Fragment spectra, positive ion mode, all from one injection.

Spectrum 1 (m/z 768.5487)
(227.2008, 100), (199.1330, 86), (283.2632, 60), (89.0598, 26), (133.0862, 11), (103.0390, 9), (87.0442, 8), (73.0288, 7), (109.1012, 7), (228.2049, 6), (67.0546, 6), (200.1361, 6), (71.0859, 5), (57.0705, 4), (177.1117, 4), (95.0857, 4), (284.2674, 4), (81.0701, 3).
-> C39H78NO13+; most likely C39H74O13 as [M+NH4]+. No structure assigned. Estimated probability 0.80. Retention 8.1 min.

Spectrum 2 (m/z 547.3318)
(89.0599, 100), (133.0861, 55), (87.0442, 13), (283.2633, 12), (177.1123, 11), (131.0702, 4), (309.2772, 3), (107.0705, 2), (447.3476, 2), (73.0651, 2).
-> Likely dodecaethylene glycol, OCCOCCOCCOCCOCCOCCOCCOCCOCCOCCOCCOCCO or a close isomer (C24H50O13, [M+H]+). Likely class: Organooxygen compounds. Estimated probability 0.81. Retention 8.1 min.
Possible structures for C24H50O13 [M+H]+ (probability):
  dodecaethylene glycol, OCCOCCOCCOCCOCCOCCOCCOCCOCCOCCOCCOCCO (0.42)
  other (0.58)

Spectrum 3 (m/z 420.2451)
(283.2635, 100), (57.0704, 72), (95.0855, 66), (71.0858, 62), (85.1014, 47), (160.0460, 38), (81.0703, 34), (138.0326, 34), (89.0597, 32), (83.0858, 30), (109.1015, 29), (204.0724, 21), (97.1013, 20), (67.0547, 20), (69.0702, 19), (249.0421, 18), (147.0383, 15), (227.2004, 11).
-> Low-mass fragments fit 109.1015 C8H13+, 95.0855 C7H11+, 89.0597 C4H9O2+, 85.1014 C6H13+, 83.0858 C6H11+, 81.0703 C6H9+, 71.0858 C5H11+, 57.0704 C4H9+. Retention 8.1 min.

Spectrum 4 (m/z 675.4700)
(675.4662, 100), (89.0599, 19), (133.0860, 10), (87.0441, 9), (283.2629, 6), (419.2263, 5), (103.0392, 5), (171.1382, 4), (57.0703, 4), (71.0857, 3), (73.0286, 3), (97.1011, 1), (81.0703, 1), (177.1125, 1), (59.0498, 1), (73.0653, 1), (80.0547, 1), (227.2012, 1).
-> Low-mass fragments fit 171.1382 C10H19O2+, 103.0392 C4H7O3+, 97.1011 C7H13+, 89.0599 C4H9O2+, 87.0441 C4H7O2+, 73.0286 C3H5O2+, 71.0857 C5H11+, 57.0703 C4H9+. Formula candidates: C36H67O11+ (score 0.22, explains 91%). Retention 8.1 min.

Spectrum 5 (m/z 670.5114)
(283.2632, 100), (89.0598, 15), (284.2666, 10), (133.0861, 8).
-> Likely CCCCCCCCCCCCCCCC(=O)OCCOCCOCCOCCOCCOCCOCCOCCOCCO or a close isomer (C34H68O11, [M+NH4]+). Likely class: Fatty Acyls. Estimated probability 0.71. Retention 8.2 min.
Possible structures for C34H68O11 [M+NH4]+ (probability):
  CCCCCCCCCCCCCCCC(=O)OCCOCCOCCOCCOCCOCCOCCOCCOCCO (0.71)
  other (0.29)

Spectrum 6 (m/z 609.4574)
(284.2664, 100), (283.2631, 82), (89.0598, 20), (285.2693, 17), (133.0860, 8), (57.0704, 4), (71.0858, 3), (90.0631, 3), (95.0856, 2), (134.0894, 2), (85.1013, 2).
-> Composition C32H65O10+; not identified further. Much of the strong signal is not assigned to this ion. Retention 8.2 min.

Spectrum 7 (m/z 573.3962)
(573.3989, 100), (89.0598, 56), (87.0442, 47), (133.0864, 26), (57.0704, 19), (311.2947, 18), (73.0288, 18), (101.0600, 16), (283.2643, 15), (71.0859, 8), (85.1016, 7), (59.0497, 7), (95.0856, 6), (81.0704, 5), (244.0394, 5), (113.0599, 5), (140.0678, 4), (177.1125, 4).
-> Low-mass fragments fit 101.0600 C5H9O2+, 89.0598 C4H9O2+, 87.0442 C4H7O2+, 85.1016 C6H13+, 73.0288 C3H5O2+, 71.0859 C5H11+, 59.0497 C3H7O+, 57.0704 C4H9+. Formula candidates: C29H58NaO9+ (score 0.11, explains 91%). Retention 8.3 min.

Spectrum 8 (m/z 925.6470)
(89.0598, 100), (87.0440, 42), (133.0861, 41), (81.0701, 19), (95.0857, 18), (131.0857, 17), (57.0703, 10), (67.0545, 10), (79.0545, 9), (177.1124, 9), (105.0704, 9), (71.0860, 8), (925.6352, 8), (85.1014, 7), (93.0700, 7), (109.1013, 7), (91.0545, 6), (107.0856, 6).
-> Low-mass fragments fit 131.0857 C10H11+, 95.0857 C7H11+, 89.0598 C4H9O2+, 87.0440 C4H7O2+, 81.0701 C6H9+, 79.0545 C6H7+, 67.0545 C5H7+, 57.0703 C4H9+. Retention 8.4 min.

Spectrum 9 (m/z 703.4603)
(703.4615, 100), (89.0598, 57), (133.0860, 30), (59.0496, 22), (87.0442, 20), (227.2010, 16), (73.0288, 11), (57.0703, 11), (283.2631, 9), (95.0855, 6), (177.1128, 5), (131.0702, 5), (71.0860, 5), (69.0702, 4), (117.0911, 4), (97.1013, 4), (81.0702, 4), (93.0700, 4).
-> Low-mass fragments fit 95.0855 C7H11+, 89.0598 C4H9O2+, 87.0442 C4H7O2+, 73.0288 C3H5O2+, 71.0860 C5H11+, 69.0702 C5H9+, 59.0496 C3H7O+, 57.0703 C4H9+. Formula candidates: C37H67O12+ (score 0.13, explains 97%). Retention 8.6 min.

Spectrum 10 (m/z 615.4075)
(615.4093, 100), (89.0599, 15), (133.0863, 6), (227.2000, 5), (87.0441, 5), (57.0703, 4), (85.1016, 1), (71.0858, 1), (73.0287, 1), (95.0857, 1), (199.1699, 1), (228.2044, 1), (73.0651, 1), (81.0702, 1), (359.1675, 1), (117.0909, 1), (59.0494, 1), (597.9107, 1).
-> Tentative composition C31H60NaO10+. Estimated probability 0.78. Retention 8.6 min.

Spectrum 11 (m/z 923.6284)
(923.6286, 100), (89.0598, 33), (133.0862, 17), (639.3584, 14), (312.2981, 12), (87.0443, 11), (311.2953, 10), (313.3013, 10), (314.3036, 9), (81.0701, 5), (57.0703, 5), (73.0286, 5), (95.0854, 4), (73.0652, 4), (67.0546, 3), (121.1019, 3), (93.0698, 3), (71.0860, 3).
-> [M+Na]+ of C46H92O16; a weak lead is CCCCCCCCCCCCCCCCCC(=O)OCCOCCOCCOCCOCCOCCOCCOCCOCCOCCOCCOCCOCCOCCO or something close to it. Another ion of the same compound would help confirm this. Estimated probability 0.65. Retention 8.6 min.

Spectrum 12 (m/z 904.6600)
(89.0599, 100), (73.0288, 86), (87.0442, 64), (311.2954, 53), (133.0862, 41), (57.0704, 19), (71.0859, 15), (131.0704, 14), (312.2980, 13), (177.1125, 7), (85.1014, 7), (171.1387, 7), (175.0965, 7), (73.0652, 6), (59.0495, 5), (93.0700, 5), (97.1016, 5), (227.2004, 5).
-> Low-mass fragments fit 171.1387 C10H19O2+, 131.0704 C6H11O3+, 89.0599 C4H9O2+, 87.0442 C4H7O2+, 85.1014 C6H13+, 73.0288 C3H5O2+, 71.0859 C5H11+, 57.0704 C4H9+. Retention 8.7 min.

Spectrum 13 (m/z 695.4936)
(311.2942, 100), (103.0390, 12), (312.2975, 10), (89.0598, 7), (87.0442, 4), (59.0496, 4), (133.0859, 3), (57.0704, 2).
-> Likely CCCCCCCCCCCCCCCCCC(=O)OCCOCCOCCOCCOCCOCCOCCOCCOCC(=O)O or a close isomer (C36H70O12, [M+H]+). Likely class: Carboxylic acids and derivatives. Estimated probability 0.72. Retention 8.7 min.
Possible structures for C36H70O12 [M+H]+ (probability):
  CCCCCCCCCCCCCCCCCC(=O)OCCOCCOCCOCCOCCOCCOCCOCCOCC(=O)O (0.72)
  other (0.28)

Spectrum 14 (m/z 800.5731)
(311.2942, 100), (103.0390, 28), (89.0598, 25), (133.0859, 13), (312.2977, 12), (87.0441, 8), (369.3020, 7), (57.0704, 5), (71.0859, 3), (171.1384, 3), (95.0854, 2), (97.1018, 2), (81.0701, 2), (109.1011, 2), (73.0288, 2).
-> Likely CCCCCCCCCCCCCCCCCC(=O)OCCOCCOCCOCCOCCOCCOCCOCCOCCOCCOCC(=O)O or a close isomer (C40H78O14, [M+NH4]+). Likely class: Carboxylic acids and derivatives. Estimated probability 0.74. Retention 8.8 min.
Possible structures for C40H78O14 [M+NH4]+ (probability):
  CCCCCCCCCCCCCCCCCC(=O)OCCOCCOCCOCCOCCOCCOCCOCCOCCOCCOCC(=O)O (0.74)
  other (0.26)

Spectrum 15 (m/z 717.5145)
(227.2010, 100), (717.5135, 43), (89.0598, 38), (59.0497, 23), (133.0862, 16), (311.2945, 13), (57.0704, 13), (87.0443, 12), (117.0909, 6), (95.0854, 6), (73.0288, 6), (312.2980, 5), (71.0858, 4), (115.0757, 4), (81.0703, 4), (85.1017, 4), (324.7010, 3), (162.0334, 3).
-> Low-mass fragments fit 95.0854 C7H11+, 89.0598 C4H9O2+, 87.0443 C4H7O2+, 73.0288 C3H5O2+, 59.0497 C3H7O+, 57.0704 C4H9+. Formula candidates: C39H73O11+ (score 0.65, explains 88%). If right, neutral C39H72O11, [M+H]+. Retention 9.1 min.

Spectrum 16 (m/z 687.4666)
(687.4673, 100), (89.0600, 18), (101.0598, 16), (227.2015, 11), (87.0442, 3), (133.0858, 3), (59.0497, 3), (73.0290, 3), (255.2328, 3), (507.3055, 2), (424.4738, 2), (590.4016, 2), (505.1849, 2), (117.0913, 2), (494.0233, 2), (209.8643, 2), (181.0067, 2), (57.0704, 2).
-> Low-mass fragments fit 117.0913 C6H13O2+, 101.0598 C5H9O2+, 89.0600 C4H9O2+, 87.0442 C4H7O2+, 73.0290 C3H5O2+, 59.0497 C3H7O+, 57.0704 C4H9+. Retention 9.1 min.

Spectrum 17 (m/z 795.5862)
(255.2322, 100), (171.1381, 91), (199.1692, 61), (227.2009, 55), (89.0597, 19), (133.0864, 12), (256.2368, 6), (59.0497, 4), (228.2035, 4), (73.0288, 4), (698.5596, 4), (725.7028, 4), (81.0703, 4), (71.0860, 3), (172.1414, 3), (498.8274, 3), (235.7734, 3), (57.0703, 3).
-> Tentative composition C42H83O13+. Estimated probability 0.58. Retention 9.2 min.
Possible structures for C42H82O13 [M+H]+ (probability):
  CCCCCCCCCCCCCC(=O)OCCOCCOCCOCCOCCOCCOCCOCCOCCOCCOC(=O)CCCCCCC (in silico) (0.22)
  other (0.78)

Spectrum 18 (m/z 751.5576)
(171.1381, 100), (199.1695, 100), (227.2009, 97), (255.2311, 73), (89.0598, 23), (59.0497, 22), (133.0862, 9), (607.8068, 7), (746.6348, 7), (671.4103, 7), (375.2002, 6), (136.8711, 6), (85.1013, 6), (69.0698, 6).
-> Tentative composition C40H79O12+. Another ion of the same compound would help confirm this. Estimated probability 0.51. Retention 9.3 min.

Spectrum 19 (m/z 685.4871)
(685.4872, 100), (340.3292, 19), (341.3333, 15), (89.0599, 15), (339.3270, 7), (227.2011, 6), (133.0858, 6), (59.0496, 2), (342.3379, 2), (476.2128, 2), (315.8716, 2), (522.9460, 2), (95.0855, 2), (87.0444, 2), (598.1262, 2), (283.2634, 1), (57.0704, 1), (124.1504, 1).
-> Low-mass fragments fit 95.0855 C7H11+, 89.0599 C4H9O2+, 87.0444 C4H7O2+, 59.0496 C3H7O+, 57.0704 C4H9+. Retention 9.3 min.

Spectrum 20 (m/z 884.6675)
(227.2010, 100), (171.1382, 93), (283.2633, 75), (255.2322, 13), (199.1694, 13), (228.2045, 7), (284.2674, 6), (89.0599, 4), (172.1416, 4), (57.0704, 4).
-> C46H94NO14+; most likely C46H90O14 as [M+NH4]+. No structure assigned. Estimated probability 0.89. Retention 9.6 min.
Possible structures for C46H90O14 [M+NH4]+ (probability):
  CCCCCCCCCCCC(=O)OCCOCCOCCOCCOCCOCCOCCOCCOCCOCCOCCOC(=O)CCCCCCCCCCC (0.30)
  CCCCCCCCCCCCCC(=O)OCCOCCOCCOCCOCCOCCOCCOCCOCCOCCOCCOC(=O)CCCCCCCCC (in silico) (0.08)
  other (0.62)

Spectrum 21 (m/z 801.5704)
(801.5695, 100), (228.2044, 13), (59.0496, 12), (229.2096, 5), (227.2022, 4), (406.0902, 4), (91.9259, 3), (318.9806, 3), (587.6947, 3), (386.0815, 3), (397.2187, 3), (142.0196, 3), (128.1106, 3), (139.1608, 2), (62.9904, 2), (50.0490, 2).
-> Tentative composition C42H82NaO12+. Another ion of the same compound would help confirm this. Retention 9.6 min.

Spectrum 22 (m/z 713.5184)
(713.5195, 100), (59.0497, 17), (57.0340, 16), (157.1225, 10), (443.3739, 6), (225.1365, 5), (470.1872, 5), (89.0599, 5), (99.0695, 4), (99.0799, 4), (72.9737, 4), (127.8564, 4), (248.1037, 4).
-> C38H74NaO10+; most likely C38H74O10 as [M+Na]+. No structure assigned. Another ion of the same compound would help confirm this. Estimated probability 0.80. Retention 9.7 min.

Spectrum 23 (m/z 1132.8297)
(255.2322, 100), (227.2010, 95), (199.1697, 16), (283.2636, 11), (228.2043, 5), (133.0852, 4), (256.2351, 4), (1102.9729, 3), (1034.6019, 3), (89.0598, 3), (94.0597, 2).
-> Tentative composition C58H118NO19+. Estimated probability 0.54. Retention 9.7 min.
Possible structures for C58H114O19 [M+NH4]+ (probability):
  CCCCCCCCCCCCCC(=O)OCCOCCOCCOCCOCCOCCOCCOCCOCCOCCOCCOCCOCCOCCOCCOCCOC(=O)CCCCCCCCCCC (in silico) (0.16)
  other (0.84)

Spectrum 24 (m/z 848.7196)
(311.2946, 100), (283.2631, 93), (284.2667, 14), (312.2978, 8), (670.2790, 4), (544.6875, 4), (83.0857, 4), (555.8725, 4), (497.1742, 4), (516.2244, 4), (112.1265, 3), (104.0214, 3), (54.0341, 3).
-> Likely CCCCCCCCCCCCCCCCCC(=O)OCCOCCOCCOCCOCCOCCOCCOC(=O)CCCCCCCCCCCCCCC or a close isomer (C48H94O10, [M+NH4]+). Likely class: Glycerolipids. Estimated probability 0.75. Retention 10.8 min.
Possible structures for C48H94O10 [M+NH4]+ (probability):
  CCCCCCCCCCCCCCCCCC(=O)OCCOCCOCCOCCOCCOCCOCCOC(=O)CCCCCCCCCCCCCCC (0.75)
  other (0.25)

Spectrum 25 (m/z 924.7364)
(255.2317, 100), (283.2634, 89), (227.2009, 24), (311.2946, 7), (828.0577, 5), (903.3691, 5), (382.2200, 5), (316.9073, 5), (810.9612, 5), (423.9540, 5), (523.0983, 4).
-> Tentative composition C50H102NO13+. Estimated probability 0.69. Retention 10.8 min.
Possible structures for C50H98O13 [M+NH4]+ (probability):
  CCCCCCCCCCCCCCCC(=O)OCCOCCOCCOCCOCCOCCOCCOCCOCCOCCOC(=O)CCCCCCCCCCCCC (in silico) (0.19)
  other (0.81)

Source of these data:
Acquired on: Q Exactive
Study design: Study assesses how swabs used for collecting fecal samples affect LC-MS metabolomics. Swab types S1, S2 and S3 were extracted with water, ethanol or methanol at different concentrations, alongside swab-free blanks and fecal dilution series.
Method: C18 RP-UHPLC Q Exactive positive
Run type: blank
Study: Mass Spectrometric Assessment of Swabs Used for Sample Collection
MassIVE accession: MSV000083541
